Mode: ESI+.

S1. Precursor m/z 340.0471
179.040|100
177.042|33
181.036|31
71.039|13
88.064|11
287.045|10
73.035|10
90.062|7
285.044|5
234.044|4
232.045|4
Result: Formula candidates: C14H14NO7S+ (70% of fragment height). RT = 22 s

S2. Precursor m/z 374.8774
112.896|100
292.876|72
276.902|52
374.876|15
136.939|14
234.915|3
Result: Likely inorganic or metal-containing ion. (p = 0.80). RT = 25 s

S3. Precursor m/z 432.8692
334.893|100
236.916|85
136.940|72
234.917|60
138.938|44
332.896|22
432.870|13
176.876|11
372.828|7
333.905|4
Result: Likely inorganic or metal-containing ion. (p = 0.80). RT = 26 s

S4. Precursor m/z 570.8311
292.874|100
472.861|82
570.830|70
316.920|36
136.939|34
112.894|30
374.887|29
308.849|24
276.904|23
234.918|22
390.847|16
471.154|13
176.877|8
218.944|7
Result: Likely inorganic or metal-containing ion. (p = 0.80). RT = 27 s

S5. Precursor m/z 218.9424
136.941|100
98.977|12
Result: Likely inorganic or metal-containing ion. (p = 0.80). RT = 28 s

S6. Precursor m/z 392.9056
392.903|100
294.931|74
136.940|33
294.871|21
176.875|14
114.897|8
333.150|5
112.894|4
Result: Likely inorganic or metal-containing ion. (p = 0.80). RT = 29 s

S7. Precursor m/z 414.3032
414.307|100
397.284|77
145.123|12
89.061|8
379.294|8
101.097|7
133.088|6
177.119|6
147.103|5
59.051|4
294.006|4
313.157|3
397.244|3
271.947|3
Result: Low-mass fragments fit 101.097 C6H13O+, 89.061 C4H9O2+. RT = 31 s

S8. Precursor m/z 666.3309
649.305|100 C30H49O15+ loss of NH3
666.334|86 C30H52NO15+ precursor
428.144|12 C15H26NO13+
387.180|12
605.280|8 C28H45O14+ loss of C2H7NO
433.201|8
426.131|7
427.136|5
217.105|5
155.069|5
173.082|3
Result: Likely formula C30H48O15 ([M+NH4]+, ion C30H52NO15+). Class: Carboxylic acids and derivatives. (p = 0.71). RT = 33 s.
Structure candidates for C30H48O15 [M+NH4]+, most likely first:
O=C1CCCCC(=O)OCCOCCOC(=O)CCCCC(=O)OCCOCCOC(=O)CCCCC(=O)OCCOCCO1 (in silico), p=20%
not listed, p=80%

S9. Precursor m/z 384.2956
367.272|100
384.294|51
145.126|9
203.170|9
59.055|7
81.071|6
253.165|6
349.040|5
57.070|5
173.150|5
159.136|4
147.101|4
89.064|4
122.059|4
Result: Losses from the precursor: NH3 to 367.272. Low-mass fragments fit 81.071 C6H9+. RT = 36 s

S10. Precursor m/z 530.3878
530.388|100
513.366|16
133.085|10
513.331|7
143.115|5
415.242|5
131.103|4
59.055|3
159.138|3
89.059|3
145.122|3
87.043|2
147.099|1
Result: Losses from the precursor: NH3 to 513.366. Low-mass fragments fit 89.059 C4H9O2+, 87.043 C4H7O2+. Possible markers: 89.059 (polyethylene glycol unit). RT = 37 s

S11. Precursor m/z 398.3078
381.286|100 C19H41O7+ loss of NH3
159.137|27 C9H19O2+
381.306|21
119.089|20
59.054|17
89.064|15
203.173|14
133.090|13
120.091|12
205.147|12 C13H19NO+•
115.111|10 C7H15O+
147.104|8
145.122|6 C8H17O2+
217.175|5
Result: Likely formula C19H40O7 ([M+NH4]+, ion C19H44NO7+). (p = 0.74). RT = 39 s.
Structure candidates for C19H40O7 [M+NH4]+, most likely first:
CCCCOCCOCCOCCOCCOCCOCCOCCC, p=11%
CCCCCCOCCOCCOCCOCCOCCOCCOC, p=9%
not listed, p=80%

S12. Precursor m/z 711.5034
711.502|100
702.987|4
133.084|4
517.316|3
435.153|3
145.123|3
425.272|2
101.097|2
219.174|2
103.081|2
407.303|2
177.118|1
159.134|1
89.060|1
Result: Low-mass fragments fit 145.123 C8H17O2+, 101.097 C6H13O+, 89.060 C4H9O2+. Possible markers: 89.060 (polyethylene glycol unit). RT = 63 s

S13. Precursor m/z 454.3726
454.374|100 C23H52NO7+ precursor
437.352|52
283.175|47 C12H27O7+ loss of C11H25N
133.086|13 C6H13O3+
149.023|12
401.313|9
89.061|7 C4H9O2+
177.116|7 C11H15NO+•
101.060|7 C5H9O2+
141.094|6
437.305|4
85.100|3 C6H13+
419.253|3
113.059|2 C6H9O2+
Result: Likely formula C23H48O7 ([M+NH4]+, ion C23H52NO7+). (p = 0.95). RT = 90 s.
Structure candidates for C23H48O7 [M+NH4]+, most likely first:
CCCCCCCCCCCOCCOCCOCCOCCOCCOCCO, p=39%
CCCCCCCCCC(C)OCCOCCOCCOCCOCCOCCO (in silico), p=3%
not listed, p=58%

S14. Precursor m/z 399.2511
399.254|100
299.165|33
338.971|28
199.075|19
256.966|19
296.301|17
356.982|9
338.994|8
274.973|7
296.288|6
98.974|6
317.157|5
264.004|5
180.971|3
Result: [M+H]+ of C18H39O7P: Tri(butoxyethyl)phosphate, CCCCOCCOP(=O)(OCCOCCCC)OCCOCCCC, or an isomer much like it. RT = 101 s

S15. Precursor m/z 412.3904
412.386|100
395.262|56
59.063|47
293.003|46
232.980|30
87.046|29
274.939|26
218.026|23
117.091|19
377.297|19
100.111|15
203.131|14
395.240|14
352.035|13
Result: Low-mass fragments fit 100.111 C6H14N+. RT = 126 s

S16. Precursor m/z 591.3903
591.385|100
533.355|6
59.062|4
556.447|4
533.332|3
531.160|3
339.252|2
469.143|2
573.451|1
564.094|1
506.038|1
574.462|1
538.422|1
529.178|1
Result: Tentative composition C29H60KO9+. This ion alone may not settle the call. RT = 128 s

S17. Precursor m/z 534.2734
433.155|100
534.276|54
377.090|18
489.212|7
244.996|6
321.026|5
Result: Formula candidates: C29H41KN3O4+ (100% of fragment height). If right, neutral C29H41N3O4, [M+K]+. Under C29H41KN3O4+: fragment formulas: 489.212 C27H34KN2O4+, 433.155 C23H26KN2O4+, 377.090 C19H18KN2O4+, 321.026 C15H10KN2O4+, 244.996 C9H6KN2O4+. RT = 136 s

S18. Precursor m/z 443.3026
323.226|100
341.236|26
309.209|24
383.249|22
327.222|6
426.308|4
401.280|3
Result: Formula candidates: C23H44N2O4P+ (90% of fragment height). RT = 199 s

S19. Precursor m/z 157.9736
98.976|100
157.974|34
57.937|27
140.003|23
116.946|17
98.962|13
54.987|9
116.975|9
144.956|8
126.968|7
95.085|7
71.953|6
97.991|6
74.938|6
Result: Likely inorganic or metal-containing ion. (p = 0.80). RT = 222 s

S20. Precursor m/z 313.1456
149.024|100 C8H5O3+ loss of C11H16O
91.055|90 C7H7+
313.147|45 C19H21O4+ precursor
205.088|24 C12H13O3+ loss of C7H8O
118.085|8
296.192|6
239.075|6
205.107|6
119.089|5
239.242|4
236.907|4
59.061|3
65.039|3
121.029|3
Result: [M+H]+ of C19H20O4; probably Benzyl butyl phthalate, CCCCOC(=O)c1ccccc1C(=O)OCc1ccccc1 or a near isomer. Class: Benzene and substituted derivatives. (p = 0.80). RT = 223 s.
Structure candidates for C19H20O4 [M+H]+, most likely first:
Benzyl butyl phthalate, CCCCOC(=O)c1ccccc1C(=O)OCc1ccccc1, p=44%
not listed, p=56%

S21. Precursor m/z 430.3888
430.389|100 C25H52NO4+ precursor
297.280|22 C19H37O2+ loss of C6H15NO2
174.148|4
311.298|4
413.366|2 C25H49O4+ loss of NH3
156.138|2 C9H18NO+
412.376|1
384.334|1
195.033|1
57.073|1
309.284|1
413.308|1
109.101|1
81.067|1
Result: The ion is C25H52NO4+. This scan alone may not settle the call. (p = 0.97). RT = 248 s

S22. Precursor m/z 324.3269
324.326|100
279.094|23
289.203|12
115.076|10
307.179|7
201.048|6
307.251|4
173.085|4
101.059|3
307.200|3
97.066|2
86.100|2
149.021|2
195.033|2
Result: Low-mass fragments fit 97.066 C6H9O+. RT = 274 s

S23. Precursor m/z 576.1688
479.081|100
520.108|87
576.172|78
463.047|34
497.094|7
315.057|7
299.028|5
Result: Losses from the precursor: C4H8 to 520.108. Formula candidates: C25H31NNaO13+ (81% of fragment height). RT = 284 s

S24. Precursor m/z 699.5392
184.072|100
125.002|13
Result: Tentative composition C39H76N2O6P+. RT = 304 s

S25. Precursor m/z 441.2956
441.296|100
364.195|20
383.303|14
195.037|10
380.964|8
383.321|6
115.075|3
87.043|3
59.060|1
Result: The ion is C26H42NaO4+. This ion alone may not settle the call. RT = 309 s

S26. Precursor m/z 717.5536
717.554|100 C39H78N2O7P+ precursor
184.072|47 C5H15NO4P+
124.998|2 C4HN2O3+
Result: Likely formula C39H77N2O7P ([M+H]+, ion C39H78N2O7P+). (p = 0.89). RT = 309 s

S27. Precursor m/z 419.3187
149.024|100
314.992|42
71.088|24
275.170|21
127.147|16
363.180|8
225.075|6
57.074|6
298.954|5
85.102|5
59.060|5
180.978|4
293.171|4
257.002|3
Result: Low-mass fragments fit 127.147 C9H19+, 85.102 C6H13+. RT = 369 s

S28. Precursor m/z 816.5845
816.587|100 C46H84NNaO7P+ precursor
758.567|33 C46H79O6P+•
757.513|18 C43H75NaO7P+ loss of C3H9N
184.075|6
633.520|4
611.541|1
Result: Likely formula C46H84NO7P ([M+Na]+, ion C46H84NNaO7P+). Class: Glycerophospholipids. (p = 0.76). RT = 412 s

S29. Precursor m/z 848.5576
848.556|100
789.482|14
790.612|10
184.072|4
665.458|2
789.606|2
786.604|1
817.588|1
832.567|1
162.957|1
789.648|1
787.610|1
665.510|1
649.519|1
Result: Tentative composition C46H84KNO8P+. This ion alone may not settle the call. RT = 421 s

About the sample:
Organism: Homo sapiens
Time: 3 months
Clinical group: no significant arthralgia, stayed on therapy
Method: positive mode
Treatment: aromatase inhibitor therapy
Material: serum
Data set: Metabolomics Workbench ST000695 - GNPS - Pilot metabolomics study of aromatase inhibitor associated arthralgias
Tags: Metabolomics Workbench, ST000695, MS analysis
